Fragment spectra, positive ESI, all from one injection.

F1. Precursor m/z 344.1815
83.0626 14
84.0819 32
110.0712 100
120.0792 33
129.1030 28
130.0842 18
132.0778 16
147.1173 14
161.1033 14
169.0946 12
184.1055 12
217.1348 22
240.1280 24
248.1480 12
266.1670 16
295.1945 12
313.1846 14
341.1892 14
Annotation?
Low-mass fragments fit 84.0819 C5H10N+. Possible markers: 84.0819 (lysine or pipecolate immonium). Formula: undetermined. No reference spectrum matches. RT 4.1 min.

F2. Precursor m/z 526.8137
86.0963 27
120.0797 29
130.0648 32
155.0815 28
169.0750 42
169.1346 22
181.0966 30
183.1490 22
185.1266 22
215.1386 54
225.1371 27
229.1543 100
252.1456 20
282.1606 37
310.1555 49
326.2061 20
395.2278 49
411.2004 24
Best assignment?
Low-mass fragments fit 86.0963 C5H12N+. Possible markers: 86.0963 (leucine or isoleucine immonium). Formula: undetermined. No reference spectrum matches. RT 4.0 min.

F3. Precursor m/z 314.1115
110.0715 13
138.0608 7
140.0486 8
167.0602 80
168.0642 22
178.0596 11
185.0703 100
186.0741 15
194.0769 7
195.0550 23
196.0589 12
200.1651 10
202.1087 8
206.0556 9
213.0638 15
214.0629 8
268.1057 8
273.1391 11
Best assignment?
Tentatively CC(O)C(NC(=O)c1cc2c(cn1)[nH]c1ccccc12)C(=O)O (C16H15N3O4, [M+H]+). Confidence 0.60. RT 4.7 min.
Chance of each structure for C16H15N3O4 [M+H]+: CC(O)C(NC(=O)c1cc2c(cn1)[nH]c1ccccc12)C(=O)O: 60%; other: 40%
Fragment ions: 268.1057: C15H14N3O2+ (loss of CH2O2); 213.0638: C12H9N2O2+; 206.0556: C9H8N3O3+; 196.0589: C9H10NO4+; 195.0550: C12H7N2O+; 185.0703: C11H9N2O+; 178.0596: C8H8N3O2+; 167.0602: C11H7N2+; 140.0486: C10H6N+; 110.0715: C5H8N3+

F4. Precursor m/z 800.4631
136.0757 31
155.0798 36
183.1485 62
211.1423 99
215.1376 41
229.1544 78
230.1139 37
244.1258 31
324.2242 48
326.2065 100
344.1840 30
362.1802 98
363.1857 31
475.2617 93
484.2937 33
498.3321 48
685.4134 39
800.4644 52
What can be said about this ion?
Best ion formula, uncertain: C39H62N9O9+. Confidence 0.51. RT 4.2 min.
Fragment ions: 800.4644: C39H62N9O9+ precursor; 183.1485: C10H19N2O+; 136.0757: C8H10NO+

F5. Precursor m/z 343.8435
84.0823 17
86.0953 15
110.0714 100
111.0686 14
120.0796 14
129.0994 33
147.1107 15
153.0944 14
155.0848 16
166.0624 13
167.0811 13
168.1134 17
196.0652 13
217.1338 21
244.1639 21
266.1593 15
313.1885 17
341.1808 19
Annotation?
Low-mass fragments fit 86.0953 C5H12N+, 84.0823 C5H10N+. Possible markers: 86.0953 (leucine or isoleucine immonium), 84.0823 (lysine or pipecolate immonium). Formula: undetermined. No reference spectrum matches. RT 4.0 min.

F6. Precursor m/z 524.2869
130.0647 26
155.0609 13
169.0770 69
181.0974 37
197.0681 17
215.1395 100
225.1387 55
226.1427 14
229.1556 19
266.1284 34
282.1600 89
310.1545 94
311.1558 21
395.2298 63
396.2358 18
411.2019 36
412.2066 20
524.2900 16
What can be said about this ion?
Formula: undetermined. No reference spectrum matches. RT 4.1 min.

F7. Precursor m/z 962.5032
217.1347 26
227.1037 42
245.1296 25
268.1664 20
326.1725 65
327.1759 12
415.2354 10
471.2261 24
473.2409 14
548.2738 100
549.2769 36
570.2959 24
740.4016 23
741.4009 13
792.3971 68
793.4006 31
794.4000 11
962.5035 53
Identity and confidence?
Ion C48H68N9O12+, likely [M+H]+ of C48H67N9O12; structure open. Class: Carboxylic acids and derivatives. Confidence 0.85. RT 4.1 min.
Chance of each structure for C48H67N9O12 [M+H]+: CC(NC(=O)C(N)C(C)C)C(=O)N1CCCC1C(=O)NC(Cc1ccccc1)C(=O)N1CCCC1C(=O)NC(CCC(=O)O)C(=O)NC(C(=O)NC(Cc1ccccc1)C(=O)NCC(=O)O)C(C)C (in silico): 14%; other: 86%
Fragment ions: 962.5035: C48H68N9O12+ precursor; 268.1664: C13H22N3O3+; 217.1347: C13H17N2O+

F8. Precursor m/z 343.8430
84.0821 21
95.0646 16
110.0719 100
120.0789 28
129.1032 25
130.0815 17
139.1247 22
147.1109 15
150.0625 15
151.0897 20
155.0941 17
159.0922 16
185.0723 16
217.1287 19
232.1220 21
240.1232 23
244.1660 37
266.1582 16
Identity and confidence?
Low-mass fragments fit 139.1247 C8H15N2+, 84.0821 C5H10N+. Possible markers: 84.0821 (lysine or pipecolate immonium). Formula: undetermined. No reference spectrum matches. RT 4.7 min.

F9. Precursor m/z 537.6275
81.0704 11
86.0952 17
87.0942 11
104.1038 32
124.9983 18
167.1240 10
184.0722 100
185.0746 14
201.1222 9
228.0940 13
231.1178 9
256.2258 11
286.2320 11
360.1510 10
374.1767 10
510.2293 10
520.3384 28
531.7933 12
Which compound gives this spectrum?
Low-mass fragments fit 86.0952 C5H12N+, 81.0704 C6H9+. Formula: undetermined. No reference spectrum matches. RT 5.5 min.

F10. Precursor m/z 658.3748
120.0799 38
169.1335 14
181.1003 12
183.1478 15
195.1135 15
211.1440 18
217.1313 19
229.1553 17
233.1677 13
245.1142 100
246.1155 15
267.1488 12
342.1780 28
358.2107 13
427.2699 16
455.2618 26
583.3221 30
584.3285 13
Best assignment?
Formula: undetermined. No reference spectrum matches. RT 4.5 min.

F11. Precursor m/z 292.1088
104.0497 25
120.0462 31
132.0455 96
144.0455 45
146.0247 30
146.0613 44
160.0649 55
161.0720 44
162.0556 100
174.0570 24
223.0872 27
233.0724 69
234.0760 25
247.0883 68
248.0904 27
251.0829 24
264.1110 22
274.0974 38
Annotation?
Ion C17H14N3O2+, likely [M+H]+ of C17H13N3O2; structure open. Confidence 0.80. RT 4.1 min.
Fragment ions: 274.0974: C17H12N3O+ (loss of H2O); 264.1110: C16H14N3O+ (loss of CO); 251.0829: C15H11N2O2+ (loss of C2H3N); 247.0883: C16H11N2O+ (loss of CH3NO); 233.0724: C15H9N2O+ (loss of C2H5NO); 223.0872: C14H11N2O+ (loss of C3H3NO); 174.0570: C10H8NO2+; 162.0556: C9H8NO2+; 161.0720: C9H9N2O+; 146.0613: C9H8NO+; 144.0455: C9H6NO+; 132.0455: C8H6NO+; 120.0462: C7H6NO+; 104.0497: C7H6N+

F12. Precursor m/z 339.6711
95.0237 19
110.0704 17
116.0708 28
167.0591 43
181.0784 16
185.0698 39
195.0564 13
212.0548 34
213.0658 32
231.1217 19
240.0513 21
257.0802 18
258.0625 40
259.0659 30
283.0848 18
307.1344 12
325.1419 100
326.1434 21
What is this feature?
Low-mass fragments fit 116.0708 C5H10NO2+. Formula: undetermined. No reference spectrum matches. RT 4.5 min.

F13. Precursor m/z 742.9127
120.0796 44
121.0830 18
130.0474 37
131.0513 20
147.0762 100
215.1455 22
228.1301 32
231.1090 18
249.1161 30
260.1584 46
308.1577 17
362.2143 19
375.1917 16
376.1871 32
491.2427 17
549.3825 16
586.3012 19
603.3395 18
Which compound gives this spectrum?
Formula: undetermined. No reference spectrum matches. RT 5.7 min.

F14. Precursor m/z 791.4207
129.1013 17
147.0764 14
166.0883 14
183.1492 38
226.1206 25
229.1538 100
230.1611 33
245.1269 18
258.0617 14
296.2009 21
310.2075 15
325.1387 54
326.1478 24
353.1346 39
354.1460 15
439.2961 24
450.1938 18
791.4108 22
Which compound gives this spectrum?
Formula: undetermined. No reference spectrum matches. RT 4.9 min.

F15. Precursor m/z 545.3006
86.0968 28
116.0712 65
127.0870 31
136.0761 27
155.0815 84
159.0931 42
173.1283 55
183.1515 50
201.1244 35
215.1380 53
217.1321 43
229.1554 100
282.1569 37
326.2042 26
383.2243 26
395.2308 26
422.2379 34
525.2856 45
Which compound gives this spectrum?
Low-mass fragments fit 116.0712 C5H10NO2+, 86.0968 C5H12N+. Possible markers: 86.0968 (leucine or isoleucine immonium). Formula: undetermined. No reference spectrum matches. RT 4.4 min.

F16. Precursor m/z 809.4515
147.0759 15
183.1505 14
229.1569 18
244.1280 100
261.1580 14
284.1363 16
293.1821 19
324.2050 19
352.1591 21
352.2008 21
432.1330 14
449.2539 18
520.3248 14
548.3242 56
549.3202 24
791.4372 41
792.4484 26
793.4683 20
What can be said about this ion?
Losses from the precursor: H2O to 791.4372. Formula: undetermined. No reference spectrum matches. RT 4.8 min.

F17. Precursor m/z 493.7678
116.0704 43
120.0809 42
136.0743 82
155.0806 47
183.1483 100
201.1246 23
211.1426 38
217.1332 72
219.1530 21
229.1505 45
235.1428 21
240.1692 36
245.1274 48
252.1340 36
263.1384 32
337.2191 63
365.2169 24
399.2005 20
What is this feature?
Low-mass fragments fit 116.0704 C5H10NO2+. Formula: undetermined. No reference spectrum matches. RT 4.2 min.

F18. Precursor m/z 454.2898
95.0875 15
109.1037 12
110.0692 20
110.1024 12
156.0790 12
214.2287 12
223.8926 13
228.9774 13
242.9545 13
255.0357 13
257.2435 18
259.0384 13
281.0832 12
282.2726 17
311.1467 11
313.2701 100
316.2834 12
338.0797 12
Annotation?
Composition C21H45NO7P+; not identified further. This scan alone may not settle the call. RT 6.4 min.

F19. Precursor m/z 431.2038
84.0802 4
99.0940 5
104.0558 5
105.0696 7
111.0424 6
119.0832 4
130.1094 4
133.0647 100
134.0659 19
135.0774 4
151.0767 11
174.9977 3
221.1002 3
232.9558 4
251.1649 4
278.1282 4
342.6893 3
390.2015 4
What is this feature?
Best ion formula, uncertain: C24H31O7+. This scan alone may not settle the call. Confidence 0.79. RT 5.8 min.
Fragment ions: 151.0767: C9H11O2+; 133.0647: C9H9O+; 111.0424: C6H7O2+; 105.0696: C8H9+

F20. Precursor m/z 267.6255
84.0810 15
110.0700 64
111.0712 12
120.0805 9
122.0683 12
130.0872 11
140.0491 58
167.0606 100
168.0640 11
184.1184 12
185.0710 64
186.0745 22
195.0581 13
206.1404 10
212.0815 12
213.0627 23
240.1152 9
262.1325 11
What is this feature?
Formula: undetermined. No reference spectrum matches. RT 4.7 min.

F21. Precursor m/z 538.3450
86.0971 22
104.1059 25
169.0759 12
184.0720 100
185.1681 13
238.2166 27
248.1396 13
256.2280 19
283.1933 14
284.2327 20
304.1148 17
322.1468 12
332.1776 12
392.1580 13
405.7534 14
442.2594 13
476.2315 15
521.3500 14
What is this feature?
Low-mass fragments fit 104.1059 C5H14NO+, 86.0971 C5H12N+. Possible markers: 104.1059 (choline). Formula: undetermined. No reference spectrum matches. RT 5.5 min.

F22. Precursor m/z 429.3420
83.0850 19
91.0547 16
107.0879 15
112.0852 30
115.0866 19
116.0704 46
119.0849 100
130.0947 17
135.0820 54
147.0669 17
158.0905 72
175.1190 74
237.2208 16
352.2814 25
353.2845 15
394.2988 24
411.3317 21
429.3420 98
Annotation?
Best ion formula, uncertain: C22H45N4O4+. Confidence 0.83. RT 5.9 min.
Fragment ions: 429.3420: C22H45N4O4+ precursor; 411.3317: C22H43N4O3+ (loss of H2O); 352.2814: C21H38NO3+ (loss of CH7N3O); 237.2208: C16H29O+; 175.1190: C6H15N4O2+; 135.0820: C9H11O+; 119.0849: C9H11+; 116.0704: C5H10NO2+; 115.0866: C5H11N2O+; 112.0852: C5H10N3+; 91.0547: C7H7+; 83.0850: C6H11+

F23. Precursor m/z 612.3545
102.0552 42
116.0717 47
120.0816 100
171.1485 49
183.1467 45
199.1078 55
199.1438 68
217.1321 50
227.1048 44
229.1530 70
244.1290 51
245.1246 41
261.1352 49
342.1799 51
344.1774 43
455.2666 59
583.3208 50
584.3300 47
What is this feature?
Low-mass fragments fit 116.0717 C5H10NO2+, 102.0552 C4H8NO2+. Formula: undetermined. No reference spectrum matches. RT 4.3 min.

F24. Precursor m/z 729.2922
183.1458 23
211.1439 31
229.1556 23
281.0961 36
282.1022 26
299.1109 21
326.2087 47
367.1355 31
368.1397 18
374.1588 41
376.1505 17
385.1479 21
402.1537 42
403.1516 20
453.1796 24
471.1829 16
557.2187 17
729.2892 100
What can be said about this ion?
Ion C32H50NaO17+, likely [M+Na]+ of C32H50O17; structure open. Class: Carboxylic acids and derivatives. This scan alone may not settle the call. Confidence 0.87. RT 5.7 min.
Chance of each structure for C32H50O17 [M+Na]+: CC(O)CC(=O)OC(C)CC(=O)OC(C)CC(=O)OC(C)CC(=O)OC(C)CC(=O)OC(C)CC(=O)OC(C)CC(=O)OC(C)CC(=O)O (in silico): 19%; other: 81%
Fragment ions: 729.2892: C32H50NaO17+ precursor; 229.1556: C14H22NaO+

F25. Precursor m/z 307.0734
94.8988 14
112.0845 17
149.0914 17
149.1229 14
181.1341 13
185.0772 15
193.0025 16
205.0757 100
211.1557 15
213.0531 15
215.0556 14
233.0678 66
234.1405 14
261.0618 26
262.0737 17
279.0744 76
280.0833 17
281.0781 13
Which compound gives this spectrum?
Best ion formula, uncertain: C17H11N2O4+. Some main peaks are unassigned, so the spectrum may be mixed. RT 5.2 min.

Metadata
Source given for the study: environmental samples
Mass spectrometer: maXis
Preparation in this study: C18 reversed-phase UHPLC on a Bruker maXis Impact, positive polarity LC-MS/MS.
Material: bacterial isolate
Setting: cave
Dataset: Cave Bacteria Metabolic Profiling
Repository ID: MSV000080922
